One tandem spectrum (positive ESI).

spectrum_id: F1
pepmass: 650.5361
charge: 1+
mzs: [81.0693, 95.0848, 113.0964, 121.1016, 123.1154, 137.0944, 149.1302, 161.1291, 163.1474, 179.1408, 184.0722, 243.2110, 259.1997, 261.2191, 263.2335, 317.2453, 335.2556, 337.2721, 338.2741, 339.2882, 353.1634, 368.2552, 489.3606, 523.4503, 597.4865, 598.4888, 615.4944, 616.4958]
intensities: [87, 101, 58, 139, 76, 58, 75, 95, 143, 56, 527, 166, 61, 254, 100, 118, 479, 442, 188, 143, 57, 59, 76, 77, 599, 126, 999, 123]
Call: Low-mass fragments fit 121.1016 C9H13+, 81.0693 C6H9+. Formula: undetermined. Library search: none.

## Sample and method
Sample origin: Homo sapiens
Mass spectrometer: 6545 Q-TOF LC/MS
Dataset: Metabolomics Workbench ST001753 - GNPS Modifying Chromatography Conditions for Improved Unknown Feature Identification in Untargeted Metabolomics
